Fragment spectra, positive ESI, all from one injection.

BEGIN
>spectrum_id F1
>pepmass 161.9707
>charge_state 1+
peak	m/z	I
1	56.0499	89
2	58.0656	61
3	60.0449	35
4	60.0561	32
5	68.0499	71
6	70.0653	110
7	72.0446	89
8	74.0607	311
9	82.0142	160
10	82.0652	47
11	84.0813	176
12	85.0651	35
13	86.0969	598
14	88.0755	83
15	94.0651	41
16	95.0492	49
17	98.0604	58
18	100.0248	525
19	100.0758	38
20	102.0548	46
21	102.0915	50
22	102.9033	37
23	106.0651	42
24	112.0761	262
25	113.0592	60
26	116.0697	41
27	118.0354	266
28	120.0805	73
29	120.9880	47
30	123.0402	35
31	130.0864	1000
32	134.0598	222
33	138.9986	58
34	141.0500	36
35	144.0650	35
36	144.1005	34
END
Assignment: Mass differences fit SO3 to 82.0142. No confident formula. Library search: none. RT 0.8 min.

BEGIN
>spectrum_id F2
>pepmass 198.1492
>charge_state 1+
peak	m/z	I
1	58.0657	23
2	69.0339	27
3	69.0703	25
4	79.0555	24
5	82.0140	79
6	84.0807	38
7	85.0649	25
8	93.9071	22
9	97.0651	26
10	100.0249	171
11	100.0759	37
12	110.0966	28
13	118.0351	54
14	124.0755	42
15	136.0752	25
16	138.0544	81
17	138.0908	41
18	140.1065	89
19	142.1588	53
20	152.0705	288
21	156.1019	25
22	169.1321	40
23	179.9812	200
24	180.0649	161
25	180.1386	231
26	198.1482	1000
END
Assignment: Mass differences fit H2O to 180.1386. Low-mass fragments fit 110.0966 C7H12N+, 100.0759 C5H10NO+, 97.0651 C6H9O+, 85.0649 C5H9O+, 84.0807 C5H10N+, 69.0703 C5H9+, 69.0339 C4H5O+, 58.0657 C3H8N+. No confident formula. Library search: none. RT 0.9 min.

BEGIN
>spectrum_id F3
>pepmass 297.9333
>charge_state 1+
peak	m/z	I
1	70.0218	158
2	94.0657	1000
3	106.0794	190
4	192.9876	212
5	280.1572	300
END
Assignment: Reads as inorganic or metal-containing ion. This scan alone may not settle the call. Confidence 0.78. RT 0.9 min.

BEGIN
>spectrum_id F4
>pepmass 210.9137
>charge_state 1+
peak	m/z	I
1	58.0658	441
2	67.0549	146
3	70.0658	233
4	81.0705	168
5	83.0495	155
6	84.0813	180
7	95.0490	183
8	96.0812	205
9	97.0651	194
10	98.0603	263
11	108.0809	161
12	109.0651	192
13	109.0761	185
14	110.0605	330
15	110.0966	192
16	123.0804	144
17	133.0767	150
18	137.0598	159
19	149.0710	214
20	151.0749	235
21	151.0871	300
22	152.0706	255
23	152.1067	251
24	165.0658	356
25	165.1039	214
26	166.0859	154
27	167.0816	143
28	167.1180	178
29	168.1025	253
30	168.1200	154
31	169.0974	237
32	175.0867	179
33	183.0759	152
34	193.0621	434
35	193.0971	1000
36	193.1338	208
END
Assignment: No confident formula. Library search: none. RT 0.8 min.

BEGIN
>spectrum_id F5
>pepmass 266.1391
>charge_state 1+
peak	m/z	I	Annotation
1	71.0500	9	C4H7O+ loss of C10H13NO3
2	81.0706	9	C6H9+ loss of C8H11NO4
3	110.0968	218	C7H12N+ loss of C7H8O4
4	111.0925	13
5	134.0606	12	C8H8NO+ loss of C6H12O3
6	151.0865	18
7	160.1120	11	C11H14N+ loss of C3H6O4
8	175.0863	13
9	177.1154	13
10	178.0861	11	C10H12NO2+ loss of C4H8O2
11	191.1288	10
12	192.1005	13
13	194.1180	39	C11H16NO2+ loss of C3H4O2
14	202.1232	15	C13H16NO+ loss of CH2O2 + H2O
15	206.1171	66
16	208.1343	10	C12H18NO2+ loss of C2H2O2
17	212.1436	10
18	220.0977	29	C12H14NO3+ loss of C2H6O
19	220.1337	27	C13H18NO2+ loss of CH2O2
20	222.0779	21
21	224.9384	10
22	230.1163	16
23	237.1597	106
24	242.9507	24
25	248.0916	50
26	248.1288	35	C14H18NO3+ loss of H2O
27	248.1649	14
28	249.1257	12
29	266.1393	1000	C14H20NO4+ (precursor)
END
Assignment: Tentative composition C14H20NO4+. Confidence 0.64. RT 0.8 min.

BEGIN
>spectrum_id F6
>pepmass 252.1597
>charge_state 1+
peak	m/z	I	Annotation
1	58.0659	9	C3H8N+ loss of C11H14O3
2	63.0382	12
3	93.0702	14	C7H9+ loss of C7H13NO3
4	107.0496	47	C7H7O+ loss of C7H15NO2
5	122.0965	13	C8H12N+ loss of C6H10O3
6	134.0973	7
7	136.0620	55
8	137.0600	9	C8H9O2+ loss of C6H13NO
9	150.0916	10	C9H12NO+ loss of C5H10O2
10	152.1070	7
11	160.9295	7
12	162.0776	88
13	164.1067	7
14	166.1228	11	C10H16NO+ loss of C4H6O2
15	176.1071	12	C11H14NO+ loss of C3H8O2
16	177.1145	28
17	178.0860	9	C10H12NO2+ loss of C4H10O
18	180.1020	199	C10H14NO2+ loss of C4H8O
19	188.0564	27
20	190.1223	9
21	192.0514	49
22	192.1021	13	C11H14NO2+ loss of C3H8O
23	192.1382	91	C12H18NO+ loss of C2H4O2
24	194.1177	10	C11H16NO2+ loss of C3H6O
25	206.0669	24
26	206.1168	11
27	208.1687	19
28	223.1441	51
29	228.9247	8
30	229.0237	11
31	234.0361	15
32	234.0616	14
33	234.1126	19
34	234.1487	22	C14H20NO2+ loss of H2O
35	247.8781	8
36	252.1595	1000	C14H22NO3+ (precursor)
END
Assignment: Composition C14H22NO3+; not identified further. This scan alone may not settle the call. Confidence 0.97. RT 0.8 min.

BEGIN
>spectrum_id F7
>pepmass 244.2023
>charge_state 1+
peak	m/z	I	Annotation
1	55.0549	33
2	83.0861	51	C6H11+ loss of C6H15N3O2
3	96.0813	14
4	100.0762	38
5	100.1124	1000	C6H14N+ loss of C6H12N2O2
6	111.0443	25
7	114.0916	147	C6H12NO+ loss of C6H14N2O
8	117.1389	45	C6H17N2+ loss of C6H9NO2
9	128.0708	54	C6H10NO2+ loss of C6H16N2
10	131.1180	53	C6H15N2O+ loss of C6H11NO
11	139.0867	11
12	209.1648	203	C12H21N2O+ loss of H2O + NH3
13	227.1753	238	C12H23N2O2+ loss of NH3
14	244.2018	476	C12H26N3O2+ (precursor)
END
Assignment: Tentatively N'-(6-aminohexyl)hexanediamide, NCCCCCCNC(=O)CCCCC(N)=O (C12H25N3O2, [M+H]+). Confidence 0.52. RT 0.9 min.
Possible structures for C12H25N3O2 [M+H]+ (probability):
  N'-(6-aminohexyl)hexanediamide, NCCCCCCNC(=O)CCCCC(N)=O: 52%
  none of these: 48%

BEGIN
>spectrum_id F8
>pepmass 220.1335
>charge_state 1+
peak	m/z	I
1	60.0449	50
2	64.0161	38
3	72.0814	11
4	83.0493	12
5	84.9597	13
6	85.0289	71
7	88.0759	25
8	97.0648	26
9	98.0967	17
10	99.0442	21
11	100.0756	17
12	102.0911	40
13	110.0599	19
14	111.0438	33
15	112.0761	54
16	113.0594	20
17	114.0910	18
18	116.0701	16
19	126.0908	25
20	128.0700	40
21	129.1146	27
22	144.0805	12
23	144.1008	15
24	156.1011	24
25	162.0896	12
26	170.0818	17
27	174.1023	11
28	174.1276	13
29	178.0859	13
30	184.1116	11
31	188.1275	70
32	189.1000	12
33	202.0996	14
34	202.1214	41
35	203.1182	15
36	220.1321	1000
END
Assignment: Mass differences fit CH2O2 to 174.1276. Low-mass fragments fit 112.0761 C6H10NO+, 100.0756 C5H10NO+, 99.0442 C5H7O2+, 98.0967 C6H12N+, 97.0648 C6H9O+, 88.0759 C4H10NO+, 85.0289 C4H5O2+, 83.0493 C5H7O+, 72.0814 C4H10N+, 60.0449 C2H6NO+. No confident formula. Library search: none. RT 0.8 min.

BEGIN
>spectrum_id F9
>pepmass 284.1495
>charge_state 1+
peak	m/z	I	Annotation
1	50.0049	38
2	55.9302	33
3	60.0563	34
4	64.0164	31
5	67.0549	42	C5H7+
6	70.0659	39	C4H8N+
7	71.0498	33	C4H7O+
8	83.0052	31
9	84.0812	53	C5H10N+
10	96.0809	39	C6H10N+ loss of C8H12O5
11	100.0760	71	C5H10NO+ loss of C9H12O4
12	110.0967	131	C7H12N+ loss of C7H10O5
13	111.0444	43	C6H7O2+ loss of C8H15NO3
14	111.0810	92	C7H11O+ loss of C7H11NO4
15	112.1124	204	C7H14N+ loss of C7H8O5
16	128.0708	120	C6H10NO2+ loss of C8H12O3
17	128.1073	81	C7H14NO+ loss of C7H8O4
18	139.1232	52
19	140.1068	186	C8H14NO+ loss of C6H8O4
20	152.0708	35	C8H10NO2+ loss of C6H12O3
21	164.9203	183
22	210.1496	130	C12H20NO2+ loss of C2H2O3
23	238.1165	49
24	238.1437	400	C13H20NO3+ loss of CH2O2
25	242.9001	31
26	255.1690	46
27	266.1111	55
28	266.1407	95
29	266.1782	39
30	269.9783	217
31	284.1502	1000	C14H22NO5+ (precursor)
END
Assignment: Tentative composition C14H22NO5+. Confidence 0.81. RT 0.9 min.

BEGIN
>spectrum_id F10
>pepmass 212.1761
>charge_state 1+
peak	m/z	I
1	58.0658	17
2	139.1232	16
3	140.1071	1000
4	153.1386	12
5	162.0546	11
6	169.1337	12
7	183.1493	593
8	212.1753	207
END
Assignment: Ranked ion formulas (unconfirmed): C11H22N3O+ (score 0.58, explains 85%). The first would be C11H21N3O as [M+H]+. Under C11H22N3O+: assigned ions: 183.1493 C10H19N2O+, 140.1071 C8H14NO+. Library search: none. RT 0.9 min.

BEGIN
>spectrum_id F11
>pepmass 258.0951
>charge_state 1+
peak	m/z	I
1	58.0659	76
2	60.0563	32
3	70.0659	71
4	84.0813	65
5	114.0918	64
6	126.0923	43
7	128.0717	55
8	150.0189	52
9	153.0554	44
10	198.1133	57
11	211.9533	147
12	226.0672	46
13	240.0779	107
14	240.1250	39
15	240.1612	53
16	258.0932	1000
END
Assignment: Low-mass fragments fit 114.0918 C6H12NO+, 84.0813 C5H10N+. No confident formula. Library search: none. RT 0.8 min.

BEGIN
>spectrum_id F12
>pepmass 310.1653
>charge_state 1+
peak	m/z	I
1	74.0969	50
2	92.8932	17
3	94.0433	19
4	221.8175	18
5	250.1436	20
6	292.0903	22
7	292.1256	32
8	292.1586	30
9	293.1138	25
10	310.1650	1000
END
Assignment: Tentative composition C16H24NO5+. This scan alone may not settle the call. RT 0.9 min.

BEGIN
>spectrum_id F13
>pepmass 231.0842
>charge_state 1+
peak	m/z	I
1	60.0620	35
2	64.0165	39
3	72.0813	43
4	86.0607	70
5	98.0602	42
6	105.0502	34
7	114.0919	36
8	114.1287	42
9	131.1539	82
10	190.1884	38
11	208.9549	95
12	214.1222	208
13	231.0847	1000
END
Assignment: Low-mass fragments fit 98.0602 C5H8NO+, 86.0607 C4H8NO+, 72.0813 C4H10N+. No confident formula. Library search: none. RT 0.8 min.

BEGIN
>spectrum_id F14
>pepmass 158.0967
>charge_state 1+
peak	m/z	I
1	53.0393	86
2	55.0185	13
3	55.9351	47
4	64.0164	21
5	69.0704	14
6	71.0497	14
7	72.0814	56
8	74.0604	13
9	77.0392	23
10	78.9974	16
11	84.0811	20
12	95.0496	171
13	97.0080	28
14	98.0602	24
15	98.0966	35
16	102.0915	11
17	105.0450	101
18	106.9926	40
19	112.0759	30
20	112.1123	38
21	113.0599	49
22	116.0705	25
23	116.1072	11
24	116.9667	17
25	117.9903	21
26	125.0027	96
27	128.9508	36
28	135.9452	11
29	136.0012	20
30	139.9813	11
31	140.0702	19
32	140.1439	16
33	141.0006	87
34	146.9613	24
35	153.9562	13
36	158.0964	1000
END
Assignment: Low-mass fragments fit 77.0392 C6H5+. No confident formula. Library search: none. RT 0.9 min.

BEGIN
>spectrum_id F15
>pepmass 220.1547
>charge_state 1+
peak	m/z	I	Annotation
1	60.0451	254	C2H6NO+ loss of C8H16O3
2	60.0815	216	C3H10N+ loss of C7H12O4
3	64.0161	139
4	69.0338	146	C4H5O+ loss of C6H17NO3
5	70.0654	74	C4H8N+ loss of C6H14O4
6	71.0495	80	C4H7O+ loss of C6H15NO3
7	73.0653	79	C4H9O+ loss of C6H13NO3
8	83.0492	156	C5H7O+ loss of C5H15NO3
9	84.0447	75	C4H6NO+ loss of C6H16O3
10	84.0811	94	C5H10N+ loss of C5H12O4
11	85.0291	431	C4H5O2+ loss of C6H17NO2
12	85.0652	92	C5H9O+ loss of C5H13NO3
13	88.0761	312	C4H10NO+ loss of C6H12O3
14	98.0970	218	C6H12N+ loss of C4H10O4
15	99.0438	134	C5H7O2+ loss of C5H15NO2
16	100.0243	120
17	100.0757	87	C5H10NO+ loss of C5H12O3
18	101.0597	136	C5H9O2+ loss of C5H13NO2
19	102.0912	135	C5H12NO+ loss of C5H10O3
20	111.0438	134	C6H7O2+ loss of C4H15NO2
21	112.0761	752	C6H10NO+ loss of C4H12O3
22	113.0594	165	C6H9O2+ loss of C4H13NO2
23	114.0910	129	C6H12NO+ loss of C4H10O3
24	116.0705	82	C5H10NO2+ loss of C5H12O2
25	126.0916	243	C7H12NO+ loss of C3H10O3
26	128.0704	125
27	130.0864	73	C6H12NO2+ loss of C4H10O2
28	132.1013	109
29	156.1019	318	C8H14NO2+ loss of C2H8O2
30	159.0554	262
31	176.0825	212
32	179.9800	145
33	188.1283	380	C9H18NO3+ loss of CH4O
34	197.9918	222
35	202.1221	158
36	220.1526	1000	C10H22NO4+ (precursor)
END
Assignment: C10H22NO4+; most likely C10H21NO4 as [M+H]+. No structure assigned. Confidence 0.78. RT 0.8 min.

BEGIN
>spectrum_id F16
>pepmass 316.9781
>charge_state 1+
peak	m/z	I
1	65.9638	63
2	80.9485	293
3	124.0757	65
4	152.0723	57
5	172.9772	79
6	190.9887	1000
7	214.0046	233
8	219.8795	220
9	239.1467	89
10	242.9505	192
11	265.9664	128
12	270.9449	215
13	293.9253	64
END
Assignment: Reads as inorganic or metal-containing ion. Confidence 0.80. RT 0.9 min.

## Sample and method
Source given for the study: environmental samples
MS platform: Q Exactive HF
Preparation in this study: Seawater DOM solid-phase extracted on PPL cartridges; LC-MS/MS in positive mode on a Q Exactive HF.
Method: LC-MS/MS positive mode, Q Exactive HF
Setting: incubation experiment E2
Material: seawater dissolved organic matter
Extract: PPL solid-phase extraction
Title: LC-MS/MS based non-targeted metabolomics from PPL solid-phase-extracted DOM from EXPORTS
Keywords: DOM, LC-MS/MS
MassIVE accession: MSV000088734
